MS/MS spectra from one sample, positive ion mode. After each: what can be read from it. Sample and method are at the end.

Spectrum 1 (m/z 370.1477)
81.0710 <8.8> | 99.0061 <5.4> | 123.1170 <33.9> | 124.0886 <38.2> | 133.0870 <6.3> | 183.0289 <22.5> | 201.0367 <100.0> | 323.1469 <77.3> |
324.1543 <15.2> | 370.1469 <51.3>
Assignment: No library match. Tentative formulas, best first: C15H25NNaO8+, score 0.24. Low-mass fragments fit 123.1170 C9H15+. RT 3.9 min.

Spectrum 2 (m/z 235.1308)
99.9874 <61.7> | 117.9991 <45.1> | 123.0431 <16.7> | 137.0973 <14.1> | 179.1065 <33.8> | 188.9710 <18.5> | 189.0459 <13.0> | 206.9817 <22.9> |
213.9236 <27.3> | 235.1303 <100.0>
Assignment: The ion is C12H20NaO3+. Another ion of the same compound would help confirm this. RT 3.5 min.

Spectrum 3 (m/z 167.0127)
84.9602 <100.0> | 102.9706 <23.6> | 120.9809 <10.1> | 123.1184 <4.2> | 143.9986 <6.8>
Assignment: Reads as inorganic or metal-containing ion. (p = 0.80). RT 3.6 min.

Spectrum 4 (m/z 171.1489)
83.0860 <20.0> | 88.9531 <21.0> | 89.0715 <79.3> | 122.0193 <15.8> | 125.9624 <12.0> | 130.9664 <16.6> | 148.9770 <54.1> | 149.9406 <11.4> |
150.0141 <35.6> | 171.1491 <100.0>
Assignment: The ion is C9H19N2O+. A better scan would help confirm this. RT 3.8 min.

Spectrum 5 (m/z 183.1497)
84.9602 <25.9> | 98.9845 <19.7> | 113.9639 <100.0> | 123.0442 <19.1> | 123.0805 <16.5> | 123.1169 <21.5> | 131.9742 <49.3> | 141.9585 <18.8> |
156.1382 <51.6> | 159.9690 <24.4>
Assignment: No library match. Formula: undetermined. Mass differences fit HCN to 156.1382. Low-mass fragments fit 123.1169 C9H15+, 123.0805 C8H11O+. RT 3.6 min.

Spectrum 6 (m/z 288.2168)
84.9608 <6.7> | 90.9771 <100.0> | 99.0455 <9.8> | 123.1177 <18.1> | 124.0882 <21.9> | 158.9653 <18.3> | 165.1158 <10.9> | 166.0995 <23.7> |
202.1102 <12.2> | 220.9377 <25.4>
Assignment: Ion formula probably C15H30NO4+. This spectrum alone may not be enough to confirm it. Some main peaks are unassigned, so the spectrum may be mixed. RT 3.5 min.

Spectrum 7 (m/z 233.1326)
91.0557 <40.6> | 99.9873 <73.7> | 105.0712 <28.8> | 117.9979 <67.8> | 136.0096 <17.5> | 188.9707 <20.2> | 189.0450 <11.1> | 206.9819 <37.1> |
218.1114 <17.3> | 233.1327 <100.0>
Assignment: The ion is C18H17+. A better scan would help confirm this. Some main peaks are unassigned, so the spectrum may be mixed. RT 3.9 min.

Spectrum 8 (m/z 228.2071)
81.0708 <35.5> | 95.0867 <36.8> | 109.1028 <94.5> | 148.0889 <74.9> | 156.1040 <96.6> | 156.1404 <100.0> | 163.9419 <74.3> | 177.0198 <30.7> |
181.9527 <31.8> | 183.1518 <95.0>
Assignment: Ion formula probably C12H26N3O+. This spectrum alone may not be enough to confirm it. RT 3.9 min.

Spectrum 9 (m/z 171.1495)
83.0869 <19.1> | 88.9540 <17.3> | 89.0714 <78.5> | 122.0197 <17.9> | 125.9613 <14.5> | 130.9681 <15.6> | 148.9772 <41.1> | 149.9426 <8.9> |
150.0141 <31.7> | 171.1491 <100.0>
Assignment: Likely formula C9H18N2O ([M+H]+, ion C9H19N2O+). RT 3.9 min.

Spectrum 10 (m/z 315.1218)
105.0339 <18.9> <C7H5O+> | 149.0596 <100.0> <C9H9O2+> | 150.0632 <11.9>
Assignment: Tentatively Diethylene glycol dibenzoate, O=C(OCCOCCOC(=O)c1ccccc1)c1ccccc1 (C18H18O5, [M+H]+). (p = 0.52). RT 3.4 min.
Chance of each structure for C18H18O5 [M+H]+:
  Diethylene glycol dibenzoate, O=C(OCCOCCOC(=O)c1ccccc1)c1ccccc1: 0.52
  something else: 0.48

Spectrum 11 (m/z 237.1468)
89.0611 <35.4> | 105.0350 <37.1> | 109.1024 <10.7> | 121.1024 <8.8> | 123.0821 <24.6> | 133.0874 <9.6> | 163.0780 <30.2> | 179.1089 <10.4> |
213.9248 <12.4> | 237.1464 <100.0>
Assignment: Ion formula probably C12H22NaO3+. A better scan would help confirm this. RT 3.9 min.

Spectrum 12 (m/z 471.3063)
81.0705 <4.9> <C6H9+> | 84.0813 <5.3> <C5H10N+> | 102.0917 <100.0> <C5H12NO+> | 103.0950 <5.6> | 123.1170 <15.1> <C9H15+> | 128.1071 <4.4> <C7H14NO+> | 184.1696 <4.1> <C11H22NO+> | 471.3062 <37.3> <precursor>
Assignment: Ion formula probably C24H43N2O7+. (p = 0.80). RT 3.9 min.

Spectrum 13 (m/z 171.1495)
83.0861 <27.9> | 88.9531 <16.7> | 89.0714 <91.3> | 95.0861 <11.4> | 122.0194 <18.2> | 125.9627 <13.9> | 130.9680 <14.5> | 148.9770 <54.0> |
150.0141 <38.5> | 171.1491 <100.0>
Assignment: Likely formula C9H18N2O ([M+H]+, ion C9H19N2O+). RT 3.4 min.

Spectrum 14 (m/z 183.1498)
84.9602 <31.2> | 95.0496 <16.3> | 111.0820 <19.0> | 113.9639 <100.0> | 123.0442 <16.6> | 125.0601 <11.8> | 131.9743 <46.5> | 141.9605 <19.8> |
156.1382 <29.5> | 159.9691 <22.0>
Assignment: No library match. Formula: undetermined. Mass differences fit HCN to 156.1382. Low-mass fragments fit 95.0496 C6H7O+. RT 4.0 min.

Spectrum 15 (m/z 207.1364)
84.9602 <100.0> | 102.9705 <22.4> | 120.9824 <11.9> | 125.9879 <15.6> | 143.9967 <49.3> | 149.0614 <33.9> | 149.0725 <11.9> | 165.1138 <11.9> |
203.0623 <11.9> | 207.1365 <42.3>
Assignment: Ion formula probably C11H20NaO2+. Another ion of the same compound would help confirm this. Some main peaks are unassigned, so the spectrum may be mixed. RT 3.6 min.

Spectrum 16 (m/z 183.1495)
85.0653 <28.4> <C5H9O+ loss of C5H10N2> | 107.0858 <21.7> <C8H11+ loss of C2H8N2O> | 109.1015 <24.1> <C8H13+ loss of C2H6N2O> | 113.9639 <100.0> | 123.0441 <21.0> | 123.1170 <91.4> <C9H15+ loss of CH4N2O> | 131.9742 <43.1> | 156.1382 <53.1> <C9H18NO+ loss of HCN> |
159.9692 <20.2> | 167.1431 <21.3>
Assignment: Ion formula probably C10H19N2O+. This spectrum alone may not be enough to confirm it. (p = 0.62). RT 3.7 min.

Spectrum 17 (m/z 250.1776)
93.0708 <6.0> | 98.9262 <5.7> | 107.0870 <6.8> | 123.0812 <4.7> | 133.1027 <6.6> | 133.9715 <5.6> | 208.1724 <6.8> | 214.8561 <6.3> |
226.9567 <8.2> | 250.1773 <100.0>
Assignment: The ion is C13H25NNaO2+. Another ion of the same compound would help confirm this. RT 4.0 min.

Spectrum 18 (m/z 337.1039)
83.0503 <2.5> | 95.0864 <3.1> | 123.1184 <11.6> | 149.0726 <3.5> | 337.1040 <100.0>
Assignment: The ion is C18H18NaO5+. Another ion of the same compound would help confirm this. RT 3.8 min.

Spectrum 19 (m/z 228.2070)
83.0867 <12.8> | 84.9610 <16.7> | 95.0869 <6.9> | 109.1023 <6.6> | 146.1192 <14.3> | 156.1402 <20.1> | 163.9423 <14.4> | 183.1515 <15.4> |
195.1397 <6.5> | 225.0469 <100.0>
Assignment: Ion formula probably C12H26N3O+. This spectrum alone may not be enough to confirm it. RT 3.7 min.

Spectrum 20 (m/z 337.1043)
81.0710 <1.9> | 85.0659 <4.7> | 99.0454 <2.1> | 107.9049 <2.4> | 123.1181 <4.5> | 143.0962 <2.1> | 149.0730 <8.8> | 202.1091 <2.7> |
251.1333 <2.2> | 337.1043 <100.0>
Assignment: The ion is C18H18NaO5+. Another ion of the same compound would help confirm this. RT 3.4 min.

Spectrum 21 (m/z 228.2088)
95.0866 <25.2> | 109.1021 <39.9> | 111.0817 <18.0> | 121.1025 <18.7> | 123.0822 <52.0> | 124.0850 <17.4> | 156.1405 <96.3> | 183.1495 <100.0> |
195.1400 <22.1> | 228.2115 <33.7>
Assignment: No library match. Formula: undetermined. Low-mass fragments fit 109.1021 C8H13+. RT 3.6 min.

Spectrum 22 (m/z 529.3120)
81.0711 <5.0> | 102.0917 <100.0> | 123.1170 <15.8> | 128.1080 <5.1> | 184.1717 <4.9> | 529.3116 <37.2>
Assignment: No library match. Tentative formulas, best first: C26H45N2O9+, score 0.11. Low-mass fragments fit 128.1080 C7H14NO+, 123.1170 C9H15+, 102.0917 C5H12NO+. RT 4.0 min.

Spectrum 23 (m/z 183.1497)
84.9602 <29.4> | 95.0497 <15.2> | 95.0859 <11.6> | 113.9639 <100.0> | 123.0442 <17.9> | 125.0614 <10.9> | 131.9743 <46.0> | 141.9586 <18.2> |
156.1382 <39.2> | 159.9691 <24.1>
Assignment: Ion formula probably C10H19N2O+. This spectrum alone may not be enough to confirm it. Some main peaks are unassigned, so the spectrum may be mixed. RT 3.9 min.

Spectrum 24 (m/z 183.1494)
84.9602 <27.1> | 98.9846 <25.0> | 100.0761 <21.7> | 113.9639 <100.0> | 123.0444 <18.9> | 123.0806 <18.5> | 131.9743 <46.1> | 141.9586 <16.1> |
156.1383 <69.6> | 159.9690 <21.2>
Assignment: Ion formula probably C10H19N2O+. This spectrum alone may not be enough to confirm it. Some main peaks are unassigned, so the spectrum may be mixed. RT 3.4 min.

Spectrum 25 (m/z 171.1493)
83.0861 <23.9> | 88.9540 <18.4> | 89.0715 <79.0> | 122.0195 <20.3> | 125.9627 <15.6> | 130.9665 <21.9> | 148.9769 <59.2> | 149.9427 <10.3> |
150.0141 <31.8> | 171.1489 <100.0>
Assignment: Likely formula C9H18N2O ([M+H]+, ion C9H19N2O+). RT 3.5 min.

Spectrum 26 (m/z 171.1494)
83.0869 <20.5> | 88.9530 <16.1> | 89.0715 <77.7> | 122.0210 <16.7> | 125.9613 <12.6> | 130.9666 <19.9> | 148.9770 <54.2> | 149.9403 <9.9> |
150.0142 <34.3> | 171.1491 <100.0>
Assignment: Ion formula probably C9H19N2O+. This spectrum alone may not be enough to confirm it. RT 3.3 min.

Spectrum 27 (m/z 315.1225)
81.0713 <4.2> | 105.0339 <19.1> <C7H5O+> | 123.1170 <13.7> | 149.0597 <100.0> <C9H9O2+> | 150.0632 <11.9>
Assignment: Tentatively Diethylene glycol dibenzoate, O=C(OCCOCCOC(=O)c1ccccc1)c1ccccc1 (C18H18O5, [M+H]+). (p = 0.51). RT 4.0 min.
Chance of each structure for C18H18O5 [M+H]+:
  Diethylene glycol dibenzoate, O=C(OCCOCCOC(=O)c1ccccc1)c1ccccc1: 0.51
  something else: 0.49

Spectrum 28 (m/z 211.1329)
95.0859 <30.5> <C7H11+> | 105.0338 <60.4> <C7H5O+> | 119.0857 <32.2> <C9H11+ loss of C3H8O3> | 121.1016 <36.3> <C9H13+ loss of C3H6O3> | 123.0807 <29.5> <C8H11O+ loss of C4H8O2> | 147.1169 <41.6> <C11H15+ loss of CH2O2 + H2O> | 149.0596 <99.6> <C9H9O2+ loss of C3H10O> | 151.1117 <100.0> <C10H15O+ loss of C2H4O2> |
193.1253 <29.3> | 195.1378 <34.5>
Assignment: Likely formula C12H18O3 ([M+H]+, ion C12H19O3+). (p = 0.89). RT 3.6 min.

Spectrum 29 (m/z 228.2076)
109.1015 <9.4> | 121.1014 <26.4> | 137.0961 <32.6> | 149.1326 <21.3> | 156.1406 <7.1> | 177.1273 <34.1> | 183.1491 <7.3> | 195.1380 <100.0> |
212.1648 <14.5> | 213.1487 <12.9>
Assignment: Ion formula probably C12H26N3O+. This spectrum alone may not be enough to confirm it. Some main peaks are unassigned, so the spectrum may be mixed. RT 3.4 min.

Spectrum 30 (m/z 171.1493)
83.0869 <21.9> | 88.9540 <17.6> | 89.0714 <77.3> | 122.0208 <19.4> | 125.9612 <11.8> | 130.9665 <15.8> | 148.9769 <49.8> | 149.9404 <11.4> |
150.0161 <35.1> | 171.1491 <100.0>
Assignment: Ion formula probably C9H19N2O+. This spectrum alone may not be enough to confirm it. RT 3.6 min.

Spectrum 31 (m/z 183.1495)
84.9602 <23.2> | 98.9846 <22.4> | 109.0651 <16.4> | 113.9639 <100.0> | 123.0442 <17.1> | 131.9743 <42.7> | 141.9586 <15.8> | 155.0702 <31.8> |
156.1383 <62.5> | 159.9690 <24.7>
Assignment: Ion formula probably C10H19N2O+. This spectrum alone may not be enough to confirm it. Some main peaks are unassigned, so the spectrum may be mixed. RT 3.5 min.

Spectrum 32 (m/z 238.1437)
136.1122 <4.4> <C9H14N+> | 178.1226 <100.0> <C11H16NO+ loss of C2H4O2> | 179.1262 <13.8> | 238.1437 <78.7> <precursor>
Assignment: Likely formula C13H19NO3 ([M+H]+, ion C13H20NO3+). (p = 0.77). RT 4.1 min.

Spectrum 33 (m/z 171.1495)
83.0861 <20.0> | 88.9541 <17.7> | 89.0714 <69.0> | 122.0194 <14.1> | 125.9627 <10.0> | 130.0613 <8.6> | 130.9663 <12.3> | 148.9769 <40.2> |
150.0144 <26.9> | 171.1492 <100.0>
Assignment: Likely formula C9H18N2O ([M+H]+, ion C9H19N2O+). RT 4.0 min.

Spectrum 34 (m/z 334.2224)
93.0712 <13.0> | 95.0872 <10.7> | 97.0653 <71.6> <C6H9O+> | 99.0453 <13.7> <C5H7O2+> | 111.0818 <34.9> | 113.0601 <100.0> <C6H9O2+> | 114.0642 <10.4> | 123.0819 <12.6> |
125.0397 <10.0> | 214.0349 <35.0>
Assignment: Ion formula probably C16H32NO6+. This spectrum alone may not be enough to confirm it. (p = 0.53). RT 3.6 min.

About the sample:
Sample origin: Homo sapiens
Instrument: Q Exactive
Preparation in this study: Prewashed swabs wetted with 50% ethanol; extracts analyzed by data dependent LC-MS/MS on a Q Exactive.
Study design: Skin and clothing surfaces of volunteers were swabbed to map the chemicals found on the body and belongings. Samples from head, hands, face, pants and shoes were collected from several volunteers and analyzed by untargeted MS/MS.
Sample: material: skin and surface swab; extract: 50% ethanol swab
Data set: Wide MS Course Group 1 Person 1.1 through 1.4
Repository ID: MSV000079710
